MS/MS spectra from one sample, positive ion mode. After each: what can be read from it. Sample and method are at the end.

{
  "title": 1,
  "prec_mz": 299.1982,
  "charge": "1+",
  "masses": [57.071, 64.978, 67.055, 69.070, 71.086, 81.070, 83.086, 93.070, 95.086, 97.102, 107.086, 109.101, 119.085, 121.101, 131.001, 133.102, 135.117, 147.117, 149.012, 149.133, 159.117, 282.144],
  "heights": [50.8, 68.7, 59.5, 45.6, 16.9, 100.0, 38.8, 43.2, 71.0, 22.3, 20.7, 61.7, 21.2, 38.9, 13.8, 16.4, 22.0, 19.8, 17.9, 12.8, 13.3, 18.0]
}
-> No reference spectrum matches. Formula: undetermined. Fragments with one fitting formula: 159.117 C12H15+, 149.133 C11H17+, 119.085 C9H11+, 109.101 C8H13+, 107.086 C8H11+, 97.102 C7H13+, 95.086 C7H11+, 93.070 C7H9+, 83.086 C6H11+, 81.070 C6H9+, 71.086 C5H11+, 69.070 C5H9+, 67.055 C5H7+, 57.071 C4H9+. RT 371 s.

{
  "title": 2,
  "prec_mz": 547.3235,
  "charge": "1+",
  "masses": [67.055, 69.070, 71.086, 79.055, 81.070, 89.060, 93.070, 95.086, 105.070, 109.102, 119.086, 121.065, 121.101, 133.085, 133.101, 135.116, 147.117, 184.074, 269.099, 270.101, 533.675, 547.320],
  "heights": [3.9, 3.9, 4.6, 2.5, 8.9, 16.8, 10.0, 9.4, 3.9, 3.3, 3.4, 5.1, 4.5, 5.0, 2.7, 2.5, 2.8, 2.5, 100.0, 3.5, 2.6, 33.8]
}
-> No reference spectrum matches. Formula: undetermined. Fragments with one fitting formula: 121.065 C8H9O+, 95.086 C7H11+, 93.070 C7H9+, 89.060 C4H9O2+, 81.070 C6H9+. Possible markers: 89.060 (polyethylene glycol unit). RT 388 s.

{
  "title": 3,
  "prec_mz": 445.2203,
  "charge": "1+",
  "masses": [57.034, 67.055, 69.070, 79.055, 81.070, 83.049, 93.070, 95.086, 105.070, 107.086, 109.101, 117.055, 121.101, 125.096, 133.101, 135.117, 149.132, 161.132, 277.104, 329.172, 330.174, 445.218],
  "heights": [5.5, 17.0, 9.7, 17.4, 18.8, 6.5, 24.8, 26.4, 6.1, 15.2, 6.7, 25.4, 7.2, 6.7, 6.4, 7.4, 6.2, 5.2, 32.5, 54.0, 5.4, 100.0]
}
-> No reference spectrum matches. Formula: undetermined. Fragments with one fitting formula: 161.132 C12H17+, 149.132 C11H17+, 117.055 C5H9O3+, 109.101 C8H13+, 107.086 C8H11+, 105.070 C8H9+, 95.086 C7H11+, 93.070 C7H9+, 83.049 C5H7O+, 81.070 C6H9+, 79.055 C6H7+, 69.070 C5H9+, 67.055 C5H7+, 57.034 C3H5O+. RT 369 s.

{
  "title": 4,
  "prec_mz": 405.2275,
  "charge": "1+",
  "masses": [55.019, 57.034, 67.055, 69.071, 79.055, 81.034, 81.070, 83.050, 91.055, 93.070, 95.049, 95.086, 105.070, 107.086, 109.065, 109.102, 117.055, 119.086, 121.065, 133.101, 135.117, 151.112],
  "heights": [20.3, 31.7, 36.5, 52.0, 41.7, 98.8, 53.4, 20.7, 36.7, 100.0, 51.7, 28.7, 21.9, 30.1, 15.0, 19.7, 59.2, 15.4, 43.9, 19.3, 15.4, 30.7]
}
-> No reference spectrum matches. Formula: undetermined. Fragments with one fitting formula: 121.065 C8H9O+, 119.086 C9H11+, 117.055 C5H9O3+, 109.102 C8H13+, 109.065 C7H9O+, 107.086 C8H11+, 105.070 C8H9+, 95.086 C7H11+, 95.049 C6H7O+, 93.070 C7H9+, 91.055 C7H7+, 83.050 C5H7O+, 81.070 C6H9+, 81.034 C5H5O+, 79.055 C6H7+, 69.071 C5H9+, 67.055 C5H7+, 57.034 C3H5O+, 55.019 C3H3O+. Possible markers: 91.055 (benzyl or tropylium). RT 369 s.

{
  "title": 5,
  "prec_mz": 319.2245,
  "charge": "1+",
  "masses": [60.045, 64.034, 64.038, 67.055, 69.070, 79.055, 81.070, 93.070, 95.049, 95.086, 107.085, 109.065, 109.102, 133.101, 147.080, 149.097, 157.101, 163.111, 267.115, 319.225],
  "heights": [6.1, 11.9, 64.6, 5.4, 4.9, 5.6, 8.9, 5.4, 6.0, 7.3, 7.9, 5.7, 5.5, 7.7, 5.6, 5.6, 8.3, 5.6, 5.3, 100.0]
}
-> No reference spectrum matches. Formula: undetermined. Fragments with one fitting formula: 109.102 C8H13+, 109.065 C7H9O+, 107.085 C8H11+, 95.086 C7H11+, 95.049 C6H7O+, 93.070 C7H9+, 81.070 C6H9+, 79.055 C6H7+, 69.070 C5H9+, 67.055 C5H7+, 60.045 C2H6NO+. RT 379 s.

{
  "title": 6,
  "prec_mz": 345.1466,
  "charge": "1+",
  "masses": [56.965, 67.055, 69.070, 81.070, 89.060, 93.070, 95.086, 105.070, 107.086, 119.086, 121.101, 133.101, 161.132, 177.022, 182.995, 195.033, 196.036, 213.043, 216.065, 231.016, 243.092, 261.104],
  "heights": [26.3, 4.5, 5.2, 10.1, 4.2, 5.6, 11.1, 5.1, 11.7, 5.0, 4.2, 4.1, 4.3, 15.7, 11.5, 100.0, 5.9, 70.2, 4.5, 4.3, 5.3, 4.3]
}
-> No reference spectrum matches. Formula: undetermined. Fragments with one fitting formula: 119.086 C9H11+, 107.086 C8H11+, 105.070 C8H9+, 95.086 C7H11+, 93.070 C7H9+, 81.070 C6H9+, 69.070 C5H9+. RT 362 s.

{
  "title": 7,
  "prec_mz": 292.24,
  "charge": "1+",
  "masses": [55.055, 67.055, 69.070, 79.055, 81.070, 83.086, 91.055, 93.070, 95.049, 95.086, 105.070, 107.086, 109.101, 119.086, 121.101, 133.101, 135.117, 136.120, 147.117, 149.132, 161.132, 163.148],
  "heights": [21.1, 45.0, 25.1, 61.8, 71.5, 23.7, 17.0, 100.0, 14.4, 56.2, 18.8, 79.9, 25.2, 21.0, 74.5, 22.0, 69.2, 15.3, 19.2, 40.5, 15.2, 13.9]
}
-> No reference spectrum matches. Formula: undetermined. Fragments with one fitting formula: 161.132 C12H17+, 149.132 C11H17+, 119.086 C9H11+, 109.101 C8H13+, 107.086 C8H11+, 105.070 C8H9+, 95.086 C7H11+, 95.049 C6H7O+, 93.070 C7H9+, 91.055 C7H7+, 83.086 C6H11+, 81.070 C6H9+, 79.055 C6H7+, 69.070 C5H9+, 67.055 C5H7+, 55.055 C4H7+. Possible markers: 91.055 (benzyl or tropylium). RT 380 s.

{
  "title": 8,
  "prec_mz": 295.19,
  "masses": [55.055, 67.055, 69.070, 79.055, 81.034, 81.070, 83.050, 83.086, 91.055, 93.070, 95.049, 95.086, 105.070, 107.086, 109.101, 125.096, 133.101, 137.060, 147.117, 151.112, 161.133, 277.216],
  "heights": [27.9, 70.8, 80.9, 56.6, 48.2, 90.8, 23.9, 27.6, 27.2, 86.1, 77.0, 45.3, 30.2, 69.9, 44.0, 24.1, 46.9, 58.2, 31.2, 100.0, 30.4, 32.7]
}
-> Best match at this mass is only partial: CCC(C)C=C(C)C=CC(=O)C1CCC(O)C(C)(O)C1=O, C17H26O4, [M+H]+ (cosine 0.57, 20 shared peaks). Formula: undetermined. Fragments with one fitting formula: 161.133 C12H17+, 109.101 C8H13+, 107.086 C8H11+, 105.070 C8H9+, 95.086 C7H11+, 95.049 C6H7O+, 93.070 C7H9+, 91.055 C7H7+, 83.086 C6H11+, 83.050 C5H7O+, 81.070 C6H9+, 81.034 C5H5O+, 79.055 C6H7+, 69.070 C5H9+, 67.055 C5H7+, 55.055 C4H7+. Possible markers: 91.055 (benzyl or tropylium). RT 364 s.

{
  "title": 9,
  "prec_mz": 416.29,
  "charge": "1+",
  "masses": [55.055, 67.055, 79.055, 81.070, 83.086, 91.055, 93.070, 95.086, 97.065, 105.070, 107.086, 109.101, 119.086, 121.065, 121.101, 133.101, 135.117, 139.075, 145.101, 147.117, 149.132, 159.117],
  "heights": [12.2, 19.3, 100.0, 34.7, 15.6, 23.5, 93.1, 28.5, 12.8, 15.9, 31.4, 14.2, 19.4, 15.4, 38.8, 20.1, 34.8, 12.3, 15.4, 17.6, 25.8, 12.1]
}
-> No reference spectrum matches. Formula: undetermined. Fragments with one fitting formula: 159.117 C12H15+, 149.132 C11H17+, 121.065 C8H9O+, 119.086 C9H11+, 109.101 C8H13+, 107.086 C8H11+, 105.070 C8H9+, 97.065 C6H9O+, 95.086 C7H11+, 93.070 C7H9+, 91.055 C7H7+, 83.086 C6H11+, 81.070 C6H9+, 79.055 C6H7+, 67.055 C5H7+, 55.055 C4H7+. Possible markers: 91.055 (benzyl or tropylium). RT 376 s.

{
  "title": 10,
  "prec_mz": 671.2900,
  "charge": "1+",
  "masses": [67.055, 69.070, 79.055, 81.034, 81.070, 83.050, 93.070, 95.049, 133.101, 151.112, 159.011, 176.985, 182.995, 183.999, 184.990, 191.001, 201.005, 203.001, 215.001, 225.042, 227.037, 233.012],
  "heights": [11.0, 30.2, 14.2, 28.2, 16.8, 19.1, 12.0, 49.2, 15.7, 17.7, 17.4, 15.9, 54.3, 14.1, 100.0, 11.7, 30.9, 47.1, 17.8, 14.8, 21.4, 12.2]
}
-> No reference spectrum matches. Formula: undetermined. Fragments with one fitting formula: 151.112 C10H15O+, 95.049 C6H7O+, 93.070 C7H9+, 83.050 C5H7O+, 81.070 C6H9+, 81.034 C5H5O+, 79.055 C6H7+, 69.070 C5H9+, 67.055 C5H7+. RT 363 s.

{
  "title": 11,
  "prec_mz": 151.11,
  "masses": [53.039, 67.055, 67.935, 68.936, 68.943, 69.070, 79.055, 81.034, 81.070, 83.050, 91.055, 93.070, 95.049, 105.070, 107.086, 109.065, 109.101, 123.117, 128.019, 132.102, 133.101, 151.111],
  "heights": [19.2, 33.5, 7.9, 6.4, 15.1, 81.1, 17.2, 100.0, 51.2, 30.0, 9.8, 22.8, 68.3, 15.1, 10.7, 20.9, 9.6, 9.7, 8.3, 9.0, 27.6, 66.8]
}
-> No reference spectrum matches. Formula: undetermined. Fragments with one fitting formula: 123.117 C9H15+, 109.101 C8H13+, 109.065 C7H9O+, 107.086 C8H11+, 105.070 C8H9+, 93.070 C7H9+, 91.055 C7H7+, 81.070 C6H9+, 79.055 C6H7+, 69.070 C5H9+. RT 361 s.

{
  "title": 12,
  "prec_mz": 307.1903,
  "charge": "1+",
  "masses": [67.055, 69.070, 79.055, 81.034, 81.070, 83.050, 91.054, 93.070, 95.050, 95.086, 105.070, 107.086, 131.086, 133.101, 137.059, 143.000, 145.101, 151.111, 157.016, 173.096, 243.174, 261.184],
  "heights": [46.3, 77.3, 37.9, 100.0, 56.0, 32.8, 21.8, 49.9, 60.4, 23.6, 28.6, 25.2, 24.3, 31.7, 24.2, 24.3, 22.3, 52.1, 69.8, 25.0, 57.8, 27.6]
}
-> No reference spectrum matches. Formula: undetermined. Fragments with one fitting formula: 131.086 C10H11+, 107.086 C8H11+, 105.070 C8H9+, 95.086 C7H11+, 95.050 C6H7O+, 93.070 C7H9+, 91.054 C7H7+, 83.050 C5H7O+, 81.070 C6H9+, 81.034 C5H5O+, 79.055 C6H7+, 69.070 C5H9+, 67.055 C5H7+. Possible markers: 91.054 (benzyl or tropylium). RT 362 s.

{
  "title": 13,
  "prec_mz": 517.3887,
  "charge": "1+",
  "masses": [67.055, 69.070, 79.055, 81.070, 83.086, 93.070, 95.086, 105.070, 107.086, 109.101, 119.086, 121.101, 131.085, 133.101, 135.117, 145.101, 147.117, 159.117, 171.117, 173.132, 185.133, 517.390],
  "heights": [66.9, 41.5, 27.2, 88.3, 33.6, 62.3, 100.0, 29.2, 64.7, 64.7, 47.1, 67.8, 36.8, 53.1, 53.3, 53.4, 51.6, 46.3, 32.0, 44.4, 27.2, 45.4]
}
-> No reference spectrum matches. Formula: undetermined. Fragments with one fitting formula: 173.132 C13H17+, 171.117 C13H15+, 159.117 C12H15+, 131.085 C10H11+, 119.086 C9H11+, 109.101 C8H13+, 107.086 C8H11+, 105.070 C8H9+, 95.086 C7H11+, 93.070 C7H9+, 83.086 C6H11+, 81.070 C6H9+, 79.055 C6H7+, 69.070 C5H9+, 67.055 C5H7+. RT 381 s.

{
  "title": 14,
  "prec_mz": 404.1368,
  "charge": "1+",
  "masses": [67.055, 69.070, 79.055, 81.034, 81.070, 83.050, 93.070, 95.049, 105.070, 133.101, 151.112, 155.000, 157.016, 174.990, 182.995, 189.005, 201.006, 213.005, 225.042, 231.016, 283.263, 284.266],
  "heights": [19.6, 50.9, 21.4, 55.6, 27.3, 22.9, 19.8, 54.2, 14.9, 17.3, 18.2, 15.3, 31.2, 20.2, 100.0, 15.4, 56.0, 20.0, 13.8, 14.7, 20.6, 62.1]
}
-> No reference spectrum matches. Formula: undetermined. Fragments with one fitting formula: 105.070 C8H9+, 95.049 C6H7O+, 93.070 C7H9+, 83.050 C5H7O+, 81.070 C6H9+, 81.034 C5H5O+, 79.055 C6H7+, 69.070 C5H9+, 67.055 C5H7+. RT 362 s.

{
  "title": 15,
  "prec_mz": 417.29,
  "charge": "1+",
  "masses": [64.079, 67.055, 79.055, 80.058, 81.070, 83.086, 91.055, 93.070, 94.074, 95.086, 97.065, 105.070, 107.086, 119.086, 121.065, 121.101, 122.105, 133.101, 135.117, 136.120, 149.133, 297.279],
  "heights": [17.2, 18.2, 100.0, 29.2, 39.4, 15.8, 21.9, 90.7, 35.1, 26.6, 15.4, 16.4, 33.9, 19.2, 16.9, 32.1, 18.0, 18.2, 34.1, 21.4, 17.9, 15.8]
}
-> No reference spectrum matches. Formula: undetermined. Fragments with one fitting formula: 149.133 C11H17+, 121.065 C8H9O+, 119.086 C9H11+, 107.086 C8H11+, 105.070 C8H9+, 97.065 C6H9O+, 95.086 C7H11+, 93.070 C7H9+, 91.055 C7H7+, 83.086 C6H11+, 81.070 C6H9+, 79.055 C6H7+, 67.055 C5H7+. Possible markers: 91.055 (benzyl or tropylium). RT 374 s.

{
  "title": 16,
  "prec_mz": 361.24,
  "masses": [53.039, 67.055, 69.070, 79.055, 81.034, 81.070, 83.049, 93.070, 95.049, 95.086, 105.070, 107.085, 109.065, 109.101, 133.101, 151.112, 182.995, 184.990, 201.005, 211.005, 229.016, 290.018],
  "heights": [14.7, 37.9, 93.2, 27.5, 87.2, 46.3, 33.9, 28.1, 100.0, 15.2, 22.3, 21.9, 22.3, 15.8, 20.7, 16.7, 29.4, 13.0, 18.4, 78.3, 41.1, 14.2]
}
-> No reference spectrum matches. Formula: undetermined. Fragments with one fitting formula: 109.101 C8H13+, 109.065 C7H9O+, 107.085 C8H11+, 105.070 C8H9+, 95.086 C7H11+, 95.049 C6H7O+, 93.070 C7H9+, 83.049 C5H7O+, 81.070 C6H9+, 81.034 C5H5O+, 79.055 C6H7+, 69.070 C5H9+, 67.055 C5H7+, 53.039 C4H5+. RT 364 s.

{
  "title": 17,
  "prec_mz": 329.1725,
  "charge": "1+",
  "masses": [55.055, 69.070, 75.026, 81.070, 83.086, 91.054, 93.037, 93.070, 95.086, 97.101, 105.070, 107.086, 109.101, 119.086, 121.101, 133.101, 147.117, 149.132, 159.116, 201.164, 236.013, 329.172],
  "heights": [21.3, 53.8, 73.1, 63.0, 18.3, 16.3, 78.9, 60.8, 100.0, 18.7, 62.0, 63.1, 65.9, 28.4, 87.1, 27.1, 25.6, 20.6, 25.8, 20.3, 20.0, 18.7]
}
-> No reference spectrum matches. Formula: undetermined. Fragments with one fitting formula: 149.132 C11H17+, 119.086 C9H11+, 109.101 C8H13+, 107.086 C8H11+, 105.070 C8H9+, 97.101 C7H13+, 95.086 C7H11+, 93.070 C7H9+, 91.054 C7H7+, 83.086 C6H11+, 81.070 C6H9+, 69.070 C5H9+, 55.055 C4H7+. Possible markers: 91.054 (benzyl or tropylium). RT 369 s.

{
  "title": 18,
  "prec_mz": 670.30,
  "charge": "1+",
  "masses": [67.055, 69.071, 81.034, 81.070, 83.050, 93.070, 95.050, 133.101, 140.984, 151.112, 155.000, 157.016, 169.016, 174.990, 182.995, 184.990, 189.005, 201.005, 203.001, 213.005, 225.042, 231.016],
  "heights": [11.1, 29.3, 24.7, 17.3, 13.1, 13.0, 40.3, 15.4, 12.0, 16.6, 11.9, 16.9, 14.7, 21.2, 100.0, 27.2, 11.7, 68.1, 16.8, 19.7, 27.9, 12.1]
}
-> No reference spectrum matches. Formula: undetermined. Fragments with one fitting formula: 151.112 C10H15O+, 95.050 C6H7O+, 93.070 C7H9+, 83.050 C5H7O+, 81.070 C6H9+, 81.034 C5H5O+, 69.071 C5H9+, 67.055 C5H7+. RT 364 s.

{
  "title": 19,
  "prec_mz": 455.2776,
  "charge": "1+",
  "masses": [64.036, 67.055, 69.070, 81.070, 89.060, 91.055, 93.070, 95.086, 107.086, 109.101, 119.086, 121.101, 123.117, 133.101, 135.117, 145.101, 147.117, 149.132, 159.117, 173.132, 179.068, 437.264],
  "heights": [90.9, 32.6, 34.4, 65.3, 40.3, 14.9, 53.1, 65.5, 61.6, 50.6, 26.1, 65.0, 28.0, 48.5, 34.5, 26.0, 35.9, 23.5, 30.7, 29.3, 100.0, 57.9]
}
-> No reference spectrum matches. Formula: undetermined. Fragments with one fitting formula: 159.117 C12H15+, 149.132 C11H17+, 123.117 C9H15+, 119.086 C9H11+, 109.101 C8H13+, 107.086 C8H11+, 95.086 C7H11+, 93.070 C7H9+, 91.055 C7H7+, 89.060 C4H9O2+, 81.070 C6H9+, 69.070 C5H9+, 67.055 C5H7+. Possible markers: 89.060 (polyethylene glycol unit). RT 373 s.

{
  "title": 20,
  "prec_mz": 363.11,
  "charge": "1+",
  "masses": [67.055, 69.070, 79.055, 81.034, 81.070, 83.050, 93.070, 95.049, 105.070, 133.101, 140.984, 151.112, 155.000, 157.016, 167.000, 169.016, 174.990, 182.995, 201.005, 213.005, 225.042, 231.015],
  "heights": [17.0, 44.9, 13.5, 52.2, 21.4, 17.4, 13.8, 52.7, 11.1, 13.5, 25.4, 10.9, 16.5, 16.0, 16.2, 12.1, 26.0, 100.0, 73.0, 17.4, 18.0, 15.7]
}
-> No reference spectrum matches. Formula: undetermined. Fragments with one fitting formula: 105.070 C8H9+, 95.049 C6H7O+, 93.070 C7H9+, 83.050 C5H7O+, 81.070 C6H9+, 81.034 C5H5O+, 79.055 C6H7+, 69.070 C5H9+, 67.055 C5H7+. RT 362 s.

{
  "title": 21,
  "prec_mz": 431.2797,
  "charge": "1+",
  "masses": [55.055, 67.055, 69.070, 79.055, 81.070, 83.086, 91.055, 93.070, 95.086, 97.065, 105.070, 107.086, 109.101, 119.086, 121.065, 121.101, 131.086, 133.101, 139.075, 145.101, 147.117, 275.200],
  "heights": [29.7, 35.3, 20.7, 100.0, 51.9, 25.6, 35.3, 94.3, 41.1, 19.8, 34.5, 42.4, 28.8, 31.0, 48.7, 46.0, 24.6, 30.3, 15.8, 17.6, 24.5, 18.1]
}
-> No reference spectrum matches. Formula: undetermined. Fragments with one fitting formula: 131.086 C10H11+, 121.065 C8H9O+, 119.086 C9H11+, 109.101 C8H13+, 107.086 C8H11+, 105.070 C8H9+, 97.065 C6H9O+, 95.086 C7H11+, 93.070 C7H9+, 91.055 C7H7+, 83.086 C6H11+, 81.070 C6H9+, 79.055 C6H7+, 69.070 C5H9+, 67.055 C5H7+, 55.055 C4H7+. Possible markers: 91.055 (benzyl or tropylium). RT 378 s.

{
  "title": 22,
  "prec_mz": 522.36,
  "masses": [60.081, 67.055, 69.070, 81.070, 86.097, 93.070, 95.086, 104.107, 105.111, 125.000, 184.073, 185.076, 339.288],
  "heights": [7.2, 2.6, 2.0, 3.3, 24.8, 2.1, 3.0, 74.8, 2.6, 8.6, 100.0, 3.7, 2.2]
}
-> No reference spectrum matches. Formula: undetermined. Fragments with one fitting formula: 104.107 C5H14NO+, 86.097 C5H12N+, 60.081 C3H10N+. Possible markers: 104.107 (choline). RT 372 s.

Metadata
Sample origin: Euphorbiaceae
Acquired on: Q-Exactive Plus
Preparation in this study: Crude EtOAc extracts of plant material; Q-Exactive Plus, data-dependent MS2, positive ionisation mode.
Setting: New Caledonia
Method: Q-Exactive Plus, ddMS2, positive mode
Extract: ethyl acetate
Material: plant crude extract
Title: New Caledonian Euphorbiaceae part1
MassIVE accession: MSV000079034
